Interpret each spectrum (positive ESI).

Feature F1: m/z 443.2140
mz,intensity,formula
110.0715,203,C5H8N3+
127.0850,353,C6H11N2O+
155.0808,613,C7H11N2O2+
169.1335,999,C9H17N2O+
183.1481,270,C10H19N2O+
197.1286,409,C10H17N2O2+
211.1433,229,C11H19N2O2+
217.1206,207,C14H17O2+
226.1549,408,C11H20N3O2+
235.1169,206,
254.1491,238,C12H20N3O3+
268.1656,207,
272.1610,637,
329.1835,260,
Annotation: C19H31N4O8+; most likely C19H32N4O9 as [M+H-H2O]+. No structure assigned. This scan alone may not settle the call. (p = 0.72). Retention 2.8 min.

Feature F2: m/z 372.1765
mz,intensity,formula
84.0429,374,C4H6NO+
86.0959,221,C5H12N+
102.0542,334,C4H8NO2+
110.0690,94,
129.0648,53,C5H9N2O2+
130.0481,479,C5H8NO3+
136.0777,62,
148.0593,489,C5H10NO4+
153.1071,62,
185.1269,124,C9H17N2O2+
197.1289,999,C10H17N2O2+
198.1269,109,C14H16N+
215.1398,257,
225.1228,55,C11H17N2O3+
Annotation: C16H26N3O7+; most likely C16H25N3O7 as [M+H]+. No structure assigned. (p = 0.88). Retention 2.4 min.
Possible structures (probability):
  CC(C)CC(NC(=O)C1CCC(=O)N1)C(=O)NC(CCC(=O)O)C(=O)O as [M+H]+ (in silico): 0.15
  Glu-Leu-Glu, CC(C)CC(NC(=O)C(N)CCC(=O)O)C(=O)NC(CCC(=O)O)C(=O)O as [M+H-H2O]+: 0.10
  something else: 0.75

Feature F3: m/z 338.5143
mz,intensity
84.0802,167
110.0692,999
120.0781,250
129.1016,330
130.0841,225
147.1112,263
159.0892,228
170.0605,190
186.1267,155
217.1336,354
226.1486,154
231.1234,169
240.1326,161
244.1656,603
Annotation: Low-mass fragments fit 84.0802 C5H10N+. Often a marker: 84.0802 (lysine or pipecolate immonium); isomers are possible. No confident formula. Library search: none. Retention 2.7 min.

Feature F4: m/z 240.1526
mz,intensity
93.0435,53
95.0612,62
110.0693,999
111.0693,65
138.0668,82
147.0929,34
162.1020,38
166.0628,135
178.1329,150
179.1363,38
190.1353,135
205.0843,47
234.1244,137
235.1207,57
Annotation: Low-mass fragments fit 95.0612 C5H7N2+. Ranked ion formulas (unconfirmed): C12H22N3S+, score 0.14. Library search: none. Retention 2.4 min.

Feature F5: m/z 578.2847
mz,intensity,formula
181.0962,92,C9H13N2O2+
185.0916,282,C8H13N2O3+
203.1019,135,C8H15N2O4+
229.1544,999,C11H21N2O3+
230.1578,134,
259.0755,137,
267.1322,118,C13H19N2O4+
268.1295,158,
312.1919,232,
332.1277,224,C13H22N3O5S+
350.1382,187,C13H24N3O6S+
358.1780,98,
376.1899,300,
514.2878,206,
Annotation: C24H44N5O9S+; most likely C24H43N5O9S as [M+H]+. No structure assigned. (p = 0.87). Retention 2.3 min.

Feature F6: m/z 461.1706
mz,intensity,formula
84.0439,79,C4H6NO+
102.0536,160,C4H8NO2+
104.0545,36,
130.0464,41,
155.0818,92,C7H11N2O2+
167.0812,999,C8H11N2O2+
168.0847,105,
183.0763,39,
195.0768,59,C9H11N2O3+
201.0871,508,C8H13N2O4+
202.0894,36,
215.0839,165,
216.0851,45,
243.0803,102,
Annotation: Tentative composition C18H29N4O8S+. (p = 0.85). Retention 2.3 min.

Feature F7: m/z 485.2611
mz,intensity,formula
84.0411,65,
86.0939,124,
120.0804,47,C8H10N+
132.1007,550,C6H14NO2+
133.1036,43,
141.0635,40,
183.1481,73,C10H19N2O+
187.1102,45,C13H15O+
197.1280,999,C10H17N2O2+
198.1324,124,
225.1210,89,C11H17N2O3+
243.1339,705,C11H19N2O4+
244.1312,151,C15H18NO2+
341.1807,83,C15H25N4O5+
Annotation: Composition C22H37N4O8+; not identified further. This scan alone may not settle the call. (p = 0.96). Retention 2.7 min.

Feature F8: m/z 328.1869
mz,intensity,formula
84.0420,168,
86.0930,84,
109.0754,72,C6H9N2+
110.0696,150,C5H8N3+
118.0844,174,C5H12NO2+
129.1006,139,C6H13N2O+
138.0906,197,C8H12NO+
154.1576,83,C10H20N+
155.1184,57,C8H15N2O+
183.1126,999,C9H15N2O2+
184.1167,103,
185.1651,271,C10H21N2O+
217.1541,58,C10H21N2O3+
229.1560,151,
Annotation: Tentative composition C15H26N3O5+. (p = 0.80). Retention 2.8 min.

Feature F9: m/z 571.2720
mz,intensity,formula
185.0543,131,C7H9N2O4+
185.1657,28,
187.1070,999,C8H15N2O3+
188.1099,118,
240.0968,130,C10H14N3O4+
244.1300,92,
258.1085,143,
268.0925,571,C11H14N3O5+
269.0966,85,
286.1040,310,
287.1078,56,
339.1665,81,C15H23N4O5+
367.1606,169,
385.1720,39,
Annotation: C24H39N6O10+; most likely C24H38N6O10 as [M+H]+. No structure assigned. (p = 0.82). Retention 2.1 min.

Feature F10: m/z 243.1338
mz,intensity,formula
84.0431,999,C4H6NO+
86.0961,199,C5H12N+
110.0708,135,
113.1056,206,C6H13N2+
115.0897,141,
124.1102,109,C8H14N+
141.0989,199,
152.1044,252,
169.1306,375,
197.1271,988,C10H17N2O2+
198.1256,170,
211.1545,101,
225.1252,93,
228.1785,146,
Annotation: C11H19N2O4+; most likely C11H18N2O4 as [M+H]+. No structure assigned. Likely class: Carboxylic acids and derivatives. (p = 0.81). Retention 2.3 min.
Possible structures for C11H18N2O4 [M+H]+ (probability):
  Pyroglutamylleucine, CC(C)CC(NC(=O)C1CCC(=O)N1)C(=O)O: 0.19
  something else: 0.81

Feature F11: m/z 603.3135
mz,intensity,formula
136.0740,67,C8H10NO+
147.0759,149,C5H11N2O3+
169.1328,115,C9H17N2O+
197.1285,217,C10H17N2O2+
227.1029,56,
233.1282,63,C13H17N2O2+
244.1288,999,C10H18N3O4+
245.1320,117,
261.1237,72,C14H17N2O3+
314.1712,28,
360.1904,50,C19H26N3O4+
407.1930,91,
504.2440,70,C24H34N5O7+
603.3132,260,C29H43N6O8+ (precursor)
Annotation: [M+H]+ of C29H42N6O8; probably CC(C)C(N)C(=O)N1CCCC1C(=O)NC(Cc1ccc(O)cc1)C(=O)N1CCCC1C(=O)NC(CCC(N)=O)C(=O)O or a near isomer. Likely class: Polypeptides. (p = 0.80). Retention 2.8 min.
Possible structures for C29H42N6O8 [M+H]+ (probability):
  CC(C)C(N)C(=O)N1CCCC1C(=O)NC(Cc1ccc(O)cc1)C(=O)N1CCCC1C(=O)NC(CCC(N)=O)C(=O)O: 0.80
  something else: 0.20

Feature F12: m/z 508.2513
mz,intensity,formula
110.0699,999,C5H8N3+
156.0760,60,C6H10N3O2+
166.0603,62,C7H8N3O2+
209.1027,171,
227.1140,820,
228.1159,97,
254.1490,47,C12H20N3O3+
391.2091,519,
392.2118,127,
419.2032,351,C19H27N6O5+
420.2068,75,
437.2159,91,
490.2428,52,C22H32N7O6+
508.2515,910,C22H34N7O7+ (precursor)
Annotation: C22H34N7O7+; most likely C22H33N7O7 as [M+H]+. No structure assigned. Likely class: Polypeptides. (p = 0.88). Retention 2.2 min.
Possible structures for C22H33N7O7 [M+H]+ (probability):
  CC(C)CC(NC(=O)CNC(=O)C1CCC(=O)N1)C(=O)NC(Cc1cnc[nH]1)C(=O)NC(C)C(=O)O (in silico): 0.12
  CCC(C)C(NC(=O)CNC(=O)C1CCC(=O)N1)C(=O)NC(Cc1cnc[nH]1)C(=O)NC(C)C(=O)O (in silico): 0.07
  something else: 0.81

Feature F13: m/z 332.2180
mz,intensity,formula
86.0957,542,C5H12N+
110.0728,239,
142.1208,249,C8H16NO+
158.0605,277,C10H8NO+
173.1274,290,C8H17N2O2+
175.0877,524,
187.1418,224,C9H19N2O2+
201.1220,263,C9H17N2O3+
215.1374,217,C10H19N2O3+
219.1333,656,C9H19N2O4+
221.1033,719,
249.0991,999,
250.1017,203,
306.1203,481,
Annotation: C15H30N3O5+; most likely C15H29N3O5 as [M+H]+. No structure assigned. Likely class: Polypeptides. (p = 0.89). Retention 2.6 min.

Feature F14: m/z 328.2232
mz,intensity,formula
86.0947,593,C5H12N+
87.0988,39,
114.0905,29,
116.0694,999,C5H10NO2+
117.0715,67,
185.1640,796,C10H21N2O+
186.1668,116,
213.1576,52,C11H21N2O2+
229.1544,65,C11H21N2O3+
Annotation: [M+H]+ of C16H29N3O4; a weak lead is Leu-Val-Pro, CC(C)CC(N)C(=O)NC(C(=O)N1CCCC1C(=O)O)C(C)C or something close to it. Likely class: Carboxylic acids and derivatives. (p = 0.52). Retention 2.1 min.
Possible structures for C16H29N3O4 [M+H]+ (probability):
  Ile-Val-Pro, CCC(C)C(N)C(=O)NC(C(=O)N1CCCC1C(=O)O)C(C)C: 0.10
  Val-Ile-Pro, CCC(C)C(NC(=O)C(N)C(C)C)C(=O)N1CCCC1C(=O)O: 0.08
  Leu-Val-Pro, CC(C)CC(N)C(=O)NC(C(=O)N1CCCC1C(=O)O)C(C)C: 0.06
  Val-Leu-Pro, CC(C)CC(NC(=O)C(N)C(C)C)C(=O)N1CCCC1C(=O)O: 0.04
  something else: 0.72

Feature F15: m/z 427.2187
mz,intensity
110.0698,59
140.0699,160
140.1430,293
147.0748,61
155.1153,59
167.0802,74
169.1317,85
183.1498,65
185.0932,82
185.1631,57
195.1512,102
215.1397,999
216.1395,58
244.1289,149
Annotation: Low-mass fragments fit 147.0748 C5H11N2O3+, 140.1430 C9H18N+. No confident formula. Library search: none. Retention 2.5 min.

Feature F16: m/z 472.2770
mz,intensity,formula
127.0854,211,C6H11N2O+
147.0755,359,C5H11N2O3+
155.0810,669,C7H11N2O2+
169.1330,999,C9H17N2O+
183.1486,854,C10H19N2O+
197.1285,403,C10H17N2O2+
211.1441,450,C11H19N2O2+
226.1551,287,
254.1500,219,
260.1613,212,
268.1662,161,
302.1721,356,
339.2397,172,
357.2143,280,
Annotation: C21H38N5O7+; most likely C21H37N5O7 as [M+H]+. No structure assigned. Likely class: Polypeptides. (p = 0.80). Retention 2.7 min.

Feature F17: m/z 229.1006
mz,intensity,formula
125.0696,436,C6H9N2O+
126.0717,30,
153.1018,111,C8H13N2O+
181.0966,999,C9H13N2O2+
182.1006,130,
Annotation: [M+H]+ of C10H16N2O2S; a weak lead is cyclo(methionylpropyl), CSCCC1NC(=O)C2CCCN2C1=O or something close to it. (p = 0.60). Retention 2.5 min.
Possible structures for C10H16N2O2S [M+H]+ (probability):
  cyclo(methionylpropyl), CSCCC1NC(=O)C2CCCN2C1=O: 0.60
  something else: 0.40

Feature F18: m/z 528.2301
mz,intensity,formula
110.0685,33,
181.0594,35,
185.0922,40,C8H13N2O3+
199.0724,45,
199.1090,31,
201.1244,145,
203.1023,999,C8H15N2O4+
204.1050,82,
215.1374,145,C10H19N2O3+
227.0640,34,
227.1045,29,
229.1168,44,C10H17N2O4+
262.1024,35,
286.1413,35,
Annotation: Tentative composition C22H34N5O10+. (p = 0.73). Retention 2.5 min.

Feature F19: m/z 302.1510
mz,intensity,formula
86.0902,75,
110.0725,95,
118.0862,102,C5H12NO2+
129.1020,74,C6H13N2O+
130.0642,496,C9H8N+
144.0649,148,C6H10NO3+
146.0599,308,C9H8NO+
159.0560,87,
159.0874,160,
170.0573,105,
171.0788,86,C12H11O+
188.0698,999,C11H10NO2+
189.0720,122,
205.0964,102,C11H13N2O2+
Annotation: Tentative composition C16H20N3O3+. This scan alone may not settle the call. (p = 0.77). Retention 2.3 min.
Possible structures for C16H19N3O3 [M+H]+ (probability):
  prolyltryptophan, O=C(O)C(Cc1c[nH]c2ccccc12)NC(=O)C1CCCN1: 0.11
  something else: 0.89

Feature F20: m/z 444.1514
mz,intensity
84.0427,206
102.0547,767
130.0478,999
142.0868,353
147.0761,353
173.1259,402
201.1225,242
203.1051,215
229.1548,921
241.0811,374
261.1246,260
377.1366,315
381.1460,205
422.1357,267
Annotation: Low-mass fragments fit 142.0868 C7H12NO2+, 102.0547 C4H8NO2+. No confident formula. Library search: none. Retention 2.0 min.

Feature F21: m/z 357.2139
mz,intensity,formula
84.0428,323,
84.0788,275,
86.0954,149,C5H12N+
115.0851,558,C5H11N2O+
129.1011,988,C6H13N2O+
130.0487,281,C5H8NO3+
148.0597,250,C5H10NO4+
181.1328,245,C10H17N2O+
183.1494,266,C10H19N2O+
197.1282,162,C10H17N2O2+
198.1235,375,C9H16N3O2+
210.1591,232,C11H20N3O+
226.1185,999,C10H16N3O3+
228.1704,190,C11H22N3O2+
Annotation: C16H29N4O5+; most likely C16H28N4O5 as [M+H]+. No structure assigned. (p = 0.90). Retention 2.8 min.
Possible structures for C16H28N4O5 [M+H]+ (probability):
  Pro-Gln-Ile, CCC(C)C(NC(=O)C(CCC(N)=O)NC(=O)C1CCCN1)C(=O)O: 0.16
  something else: 0.84

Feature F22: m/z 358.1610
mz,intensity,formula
86.0946,526,C5H12N+
110.0707,482,C5H8N3+
120.0810,327,C8H10N+
129.1006,342,C6H13N2O+
130.0847,478,C6H12NO2+
132.1010,407,C6H14NO2+
136.0766,806,
154.1587,385,C10H20N+
175.1177,440,
181.0597,999,C8H9N2O3+
197.1292,452,
201.1265,540,C14H17O+
209.0542,419,C9H9N2O4+
247.1264,323,C10H19N2O5+
Annotation: Tentative composition C15H24N3O7+. This scan alone may not settle the call. (p = 0.75). Retention 2.7 min.

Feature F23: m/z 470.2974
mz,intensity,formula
86.0964,91,C5H12N+
127.0850,99,C6H11N2O+
130.0483,149,C5H8NO3+
147.0754,455,C5H11N2O3+
155.0828,121,
169.1326,201,C9H17N2O+
183.1499,999,
184.1519,113,
197.1283,108,C10H17N2O2+
211.1438,607,C11H19N2O2+
260.1595,240,C11H22N3O4+
357.2138,305,
358.2166,99,
470.2943,207,C22H40N5O6+ (precursor)
Annotation: C22H40N5O6+; most likely C22H39N5O6 as [M+H]+. No structure assigned. Likely class: Polypeptides. (p = 0.96). Retention 2.7 min.

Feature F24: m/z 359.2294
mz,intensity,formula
86.0936,159,
102.0541,102,C4H8NO2+
130.0881,89,
139.0496,274,C6H7N2O2+
167.0446,184,C7H7N2O3+
181.0594,98,C8H9N2O3+
181.0947,150,C9H13N2O2+
182.1268,94,C9H16N3O+
183.1128,321,C9H15N2O2+
209.0556,999,
226.1192,79,
227.0645,151,
228.1335,167,C10H18N3O3+
229.1175,172,C10H17N2O4+
Annotation: C16H31N4O5+; most likely C16H30N4O5 as [M+H]+. No structure assigned. This scan alone may not settle the call. (p = 0.93). Retention 2.6 min.
Possible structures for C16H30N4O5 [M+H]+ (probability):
  Ile-Gln-Val, CCC(C)C(N)C(=O)NC(CCC(N)=O)C(=O)NC(C(=O)O)C(C)C: 0.17
  Leu-Gln-Val, CC(C)CC(N)C(=O)NC(CCC(N)=O)C(=O)NC(C(=O)O)C(C)C: 0.08
  something else: 0.75

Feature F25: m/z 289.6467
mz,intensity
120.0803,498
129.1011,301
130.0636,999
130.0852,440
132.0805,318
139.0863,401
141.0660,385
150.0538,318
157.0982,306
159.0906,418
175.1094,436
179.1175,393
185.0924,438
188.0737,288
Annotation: No confident formula. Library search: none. Retention 2.4 min.

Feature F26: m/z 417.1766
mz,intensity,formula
125.0697,254,C6H9N2O+
129.1000,75,
132.0788,70,C9H10N+
144.0808,162,C10H10N+
159.0911,999,C10H11N2+
160.0935,78,
170.0605,124,C11H8NO+
211.1244,66,
256.1440,424,C15H18N3O+
257.1441,85,
284.1410,122,
303.0974,747,C15H15N2O5+
304.1007,132,
320.1245,180,C15H18N3O5+
Annotation: [M+H]+ of C20H24N4O6; probably O=C(O)CC(NC(=O)C(Cc1c[nH]c2ccccc12)NC(=O)C1CCCN1)C(=O)O or a near isomer. (p = 0.75). Retention 2.1 min.
Possible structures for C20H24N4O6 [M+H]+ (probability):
  O=C(O)CC(NC(=O)C(Cc1c[nH]c2ccccc12)NC(=O)C1CCCN1)C(=O)O: 0.75
  something else: 0.25

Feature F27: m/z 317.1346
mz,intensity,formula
81.0692,186,C6H9+
84.0441,608,C4H6NO+
102.0549,265,C4H8NO2+
102.0893,772,
113.0717,165,C5H9N2O+
123.1177,200,
128.1071,168,C7H14NO+
130.0493,680,C5H8NO3+
132.1006,226,C6H14NO2+
142.0857,999,C7H12NO2+
148.0611,504,C5H10NO4+
175.1191,427,
183.1484,304,C10H19N2O+
205.1187,174,C8H17N2O4+
Annotation: C13H21N2O7+; most likely C13H20N2O7 as [M+H]+. No structure assigned. Likely class: Carboxylic acids and derivatives. This scan alone may not settle the call. (p = 0.90). Retention 2.5 min.

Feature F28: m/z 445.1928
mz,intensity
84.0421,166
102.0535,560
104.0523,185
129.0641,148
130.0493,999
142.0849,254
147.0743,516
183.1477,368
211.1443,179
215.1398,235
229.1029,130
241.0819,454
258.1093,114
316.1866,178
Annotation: Low-mass fragments fit 147.0743 C5H11N2O3+, 130.0493 C5H8NO3+, 102.0535 C4H8NO2+. Ranked ion formulas (unconfirmed): C18H29N4O9+, score 0.08. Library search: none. Retention 2.4 min.

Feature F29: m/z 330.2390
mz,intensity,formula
86.0940,470,
110.0691,199,
118.0860,100,C5H12NO2+
129.1018,208,C6H13N2O+
154.1575,173,C10H20N+
170.1178,124,C9H16NO2+
183.1119,166,C9H15N2O2+
185.1640,999,C10H21N2O+
186.1695,146,
213.1590,156,C11H21N2O2+
216.1250,263,
217.1538,220,C10H21N2O3+
218.1613,85,
229.1549,178,C11H21N2O3+
Annotation: C16H32N3O4+; most likely C16H31N3O4 as [M+H]+. No structure assigned. This scan alone may not settle the call. (p = 0.92). Retention 2.8 min.
Possible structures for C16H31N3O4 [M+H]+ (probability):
  Ile-Val-Val, CCC(C)C(N)C(=O)NC(C(=O)NC(C(=O)O)C(C)C)C(C)C: 0.18
  Leu-Val-Val, CC(C)CC(N)C(=O)NC(C(=O)NC(C(=O)O)C(C)C)C(C)C: 0.16
  something else: 0.66

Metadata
Organism or sample type: Staphylococcus aureus
Acquired on: impact
Study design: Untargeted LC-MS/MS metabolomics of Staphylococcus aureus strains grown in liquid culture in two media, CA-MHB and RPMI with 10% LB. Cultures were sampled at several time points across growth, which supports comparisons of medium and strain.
This injection: strain: D712; medium: CA-MHB; time: 5.25 h; method: positive polarity, MS2
Project: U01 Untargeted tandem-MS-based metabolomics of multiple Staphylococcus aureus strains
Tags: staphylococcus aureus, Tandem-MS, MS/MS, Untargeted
